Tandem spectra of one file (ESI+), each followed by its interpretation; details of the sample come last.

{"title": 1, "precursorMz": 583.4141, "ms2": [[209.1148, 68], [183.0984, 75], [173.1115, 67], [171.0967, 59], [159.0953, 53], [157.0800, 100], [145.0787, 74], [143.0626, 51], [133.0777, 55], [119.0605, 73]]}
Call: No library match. No confident formula. Low-mass fragments fit 119.0605 C7H7N2+. tR 495 s.

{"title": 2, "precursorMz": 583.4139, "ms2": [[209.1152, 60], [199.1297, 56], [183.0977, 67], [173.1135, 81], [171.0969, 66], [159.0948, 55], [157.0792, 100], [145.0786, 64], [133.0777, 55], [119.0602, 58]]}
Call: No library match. No confident formula. Low-mass fragments fit 119.0602 C7H7N2+. tR 495 s.

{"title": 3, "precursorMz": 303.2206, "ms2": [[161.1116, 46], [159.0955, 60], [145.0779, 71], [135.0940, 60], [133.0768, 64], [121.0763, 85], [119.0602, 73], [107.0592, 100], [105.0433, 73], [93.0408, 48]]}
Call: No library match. No confident formula. tR 496 s.

{"title": 4, "precursorMz": 852.6155, "ms2": [[849.5883, 7], [669.6141, 10], [668.6076, 53, "C45H80O3+•"], [667.6035, 100, "C45H79O3+"], [665.5921, 12], [428.3111, 7], [184.0544, 41], [113.1066, 7], [85.0712, 6], [71.0532, 6]]}
Call: Ion formula probably C48H87NO9P+. tR 498 s.

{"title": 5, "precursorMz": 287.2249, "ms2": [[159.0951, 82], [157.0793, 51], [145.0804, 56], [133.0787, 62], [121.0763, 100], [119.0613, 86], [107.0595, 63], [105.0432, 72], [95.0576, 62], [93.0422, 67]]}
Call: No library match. No confident formula. tR 498 s.

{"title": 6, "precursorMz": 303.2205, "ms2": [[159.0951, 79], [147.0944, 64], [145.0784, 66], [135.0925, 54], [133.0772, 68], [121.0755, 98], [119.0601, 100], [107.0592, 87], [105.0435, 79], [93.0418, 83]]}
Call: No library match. No confident formula. tR 499 s.

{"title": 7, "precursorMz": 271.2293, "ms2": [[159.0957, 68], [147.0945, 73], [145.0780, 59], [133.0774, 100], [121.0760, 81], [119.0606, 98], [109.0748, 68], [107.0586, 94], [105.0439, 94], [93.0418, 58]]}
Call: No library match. No confident formula. tR 500 s.

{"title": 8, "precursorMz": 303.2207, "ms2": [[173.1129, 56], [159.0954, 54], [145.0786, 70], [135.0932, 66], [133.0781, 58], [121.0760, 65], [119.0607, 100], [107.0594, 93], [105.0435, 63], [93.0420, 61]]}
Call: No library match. No confident formula. tR 501 s.

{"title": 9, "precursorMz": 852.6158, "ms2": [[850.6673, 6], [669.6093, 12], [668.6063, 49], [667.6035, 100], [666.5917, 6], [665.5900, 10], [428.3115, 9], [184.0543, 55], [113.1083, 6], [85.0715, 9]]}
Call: Ion formula probably C48H87NO9P+. tR 505 s.

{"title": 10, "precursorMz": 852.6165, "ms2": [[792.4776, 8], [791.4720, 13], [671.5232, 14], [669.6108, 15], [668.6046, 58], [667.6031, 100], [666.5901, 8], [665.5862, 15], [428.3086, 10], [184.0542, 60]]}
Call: Ion formula probably C48H87NO9P+. tR 506 s.

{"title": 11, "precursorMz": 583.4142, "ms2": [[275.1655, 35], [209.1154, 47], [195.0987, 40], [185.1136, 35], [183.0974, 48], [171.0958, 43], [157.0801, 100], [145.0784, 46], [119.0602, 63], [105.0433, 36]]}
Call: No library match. No confident formula. Low-mass fragments fit 119.0602 C7H7N2+. tR 507 s.

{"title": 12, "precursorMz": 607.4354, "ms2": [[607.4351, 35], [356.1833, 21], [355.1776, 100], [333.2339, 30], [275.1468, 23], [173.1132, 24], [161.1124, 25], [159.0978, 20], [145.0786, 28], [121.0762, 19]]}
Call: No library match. No confident formula. tR 514 s.

{"title": 13, "precursorMz": 852.6155, "ms2": [[850.6729, 5], [669.6092, 11], [668.6066, 59], [667.6033, 100, "C45H79O3+"], [666.5865, 7], [665.5892, 17, "C45H77O3+"], [428.3087, 10], [184.0547, 41], [99.0899, 5], [85.0723, 9]]}
Call: Ion formula probably C48H87NO9P+. tR 514 s.

{"title": 14, "precursorMz": 852.6160, "ms2": [[850.6749, 7], [669.6114, 17], [668.6053, 52], [667.6040, 100, "C45H79O3+"], [666.5935, 7, "C41H81NO3P+"], [665.5876, 12, "C45H77O3+"], [428.3112, 6], [184.0547, 36], [141.1405, 5], [85.0719, 8]]}
Call: Ion formula probably C48H87NO9P+. tR 515 s.

{"title": 15, "precursorMz": 852.6164, "ms2": [[669.6122, 14], [668.6082, 58, "C41H83NO3P+"], [667.6026, 100, "C45H79O3+"], [666.5927, 11, "C41H81NO3P+"], [665.5882, 18, "C45H77O3+"], [428.3113, 6], [253.2727, 5], [184.0542, 36], [85.0712, 6], [71.0539, 6]]}
Call: Ion formula probably C48H87NO9P+. tR 519 s.

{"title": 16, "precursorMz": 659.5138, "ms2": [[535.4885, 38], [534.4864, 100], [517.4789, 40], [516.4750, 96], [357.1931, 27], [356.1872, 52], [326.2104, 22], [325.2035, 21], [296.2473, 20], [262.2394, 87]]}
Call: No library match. Candidate ion formulas, none certain: C36H72N2O6P+, score 0.45. tR 520 s.

{"title": 17, "precursorMz": 852.6166, "ms2": [[794.4928, 7], [793.4879, 8], [669.6057, 14], [668.6058, 62], [667.6037, 100, "C45H79O3+"], [666.5875, 11], [665.5864, 16], [428.3111, 7], [309.3026, 7], [184.0542, 49]]}
Call: Ion formula probably C48H87NO9P+. tR 520 s.

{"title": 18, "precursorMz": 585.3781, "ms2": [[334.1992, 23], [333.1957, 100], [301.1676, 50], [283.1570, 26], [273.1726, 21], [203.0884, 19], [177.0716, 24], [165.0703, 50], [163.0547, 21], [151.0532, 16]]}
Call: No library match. No confident formula. Low-mass fragments fit 165.0703 C13H9+, 163.0547 C13H7+. tR 529 s.

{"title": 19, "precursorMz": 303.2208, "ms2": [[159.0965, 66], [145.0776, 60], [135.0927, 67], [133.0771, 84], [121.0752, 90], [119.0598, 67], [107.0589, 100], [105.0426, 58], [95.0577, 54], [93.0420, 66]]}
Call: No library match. No confident formula. tR 535 s.

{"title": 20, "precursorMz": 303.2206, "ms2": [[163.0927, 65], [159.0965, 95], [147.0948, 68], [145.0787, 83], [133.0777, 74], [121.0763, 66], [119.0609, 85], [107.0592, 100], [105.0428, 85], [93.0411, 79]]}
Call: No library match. No confident formula. tR 537 s.

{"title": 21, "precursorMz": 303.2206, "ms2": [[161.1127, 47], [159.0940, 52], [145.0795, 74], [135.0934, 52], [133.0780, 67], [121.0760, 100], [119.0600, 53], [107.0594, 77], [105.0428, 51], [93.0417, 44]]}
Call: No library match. No confident formula. tR 540 s.

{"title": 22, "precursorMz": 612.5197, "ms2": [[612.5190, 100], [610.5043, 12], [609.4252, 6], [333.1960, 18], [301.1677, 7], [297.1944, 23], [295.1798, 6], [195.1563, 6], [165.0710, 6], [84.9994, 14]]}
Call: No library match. No confident formula. tR 545 s.

{"title": 23, "precursorMz": 852.6163, "ms2": [[850.6679, 9], [687.4846, 13], [669.6102, 11], [668.6087, 51, "C41H83NO3P+"], [667.6023, 100, "C45H79O3+"], [666.5884, 15], [665.5861, 27], [428.3108, 11], [415.3138, 8], [184.0539, 89]]}
Call: Ion formula probably C48H87NO9P+. tR 551 s.

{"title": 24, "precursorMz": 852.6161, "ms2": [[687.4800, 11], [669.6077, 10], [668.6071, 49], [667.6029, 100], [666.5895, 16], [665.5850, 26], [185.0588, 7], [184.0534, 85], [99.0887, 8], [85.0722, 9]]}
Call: Ion formula probably C48H87NO9P+. tR 553 s.

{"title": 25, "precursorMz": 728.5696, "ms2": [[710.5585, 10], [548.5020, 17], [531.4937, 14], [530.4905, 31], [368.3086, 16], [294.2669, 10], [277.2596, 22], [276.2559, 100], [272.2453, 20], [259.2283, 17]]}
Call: Ion formula probably C41H78NO9+. A better scan would help confirm this. tR 554 s.

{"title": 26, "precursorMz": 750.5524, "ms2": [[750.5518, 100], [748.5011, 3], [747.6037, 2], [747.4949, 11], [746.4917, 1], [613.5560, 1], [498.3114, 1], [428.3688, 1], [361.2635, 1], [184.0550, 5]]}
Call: Ion formula probably C41H77NNaO9+. This ion alone may not settle the call. tR 554 s.

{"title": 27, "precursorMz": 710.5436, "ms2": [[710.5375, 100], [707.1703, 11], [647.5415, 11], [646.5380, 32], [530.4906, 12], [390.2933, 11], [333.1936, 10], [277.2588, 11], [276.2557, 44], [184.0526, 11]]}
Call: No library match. No confident formula. tR 555 s.

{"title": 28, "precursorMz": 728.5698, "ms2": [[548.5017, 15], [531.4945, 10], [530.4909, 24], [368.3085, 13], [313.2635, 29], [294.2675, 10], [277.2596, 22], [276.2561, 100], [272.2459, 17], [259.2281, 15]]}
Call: Ion formula probably C41H78NO9+. A better scan would help confirm this. Much of the strong signal is not assigned to this ion. tR 555 s.

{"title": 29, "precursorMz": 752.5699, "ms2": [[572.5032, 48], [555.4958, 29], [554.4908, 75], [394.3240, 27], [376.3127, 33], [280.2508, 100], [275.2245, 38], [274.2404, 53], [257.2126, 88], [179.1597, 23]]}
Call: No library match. No confident formula. Precursor loses C6H12O6 to 572.5032. tR 560 s.

{"title": 30, "precursorMz": 852.6157, "ms2": [[850.6689, 10], [669.6125, 10], [668.6042, 38], [667.6030, 86, "C45H79O3+"], [666.5974, 8, "C41H81NO3P+"], [665.5876, 21, "C45H77O3+"], [428.3119, 7, "C20H47NO6P+"], [185.0577, 8], [184.0544, 100], [127.1240, 5]]}
Call: Ion formula probably C48H87NO9P+. tR 561 s.

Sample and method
Sample origin: Sarcophyton glaucum
MS platform: maXis
Extract: dichloromethane-methanol (1:1)
Method: C18 reverse phase, ESI positive, maXis
Latitude and longitude as deposited: 6.98 N, 134.22 E
Material: soft coral tissue, dried
Genotype: clade F
Title: Sarcophyton coral samples from Palau
Keywords: coral
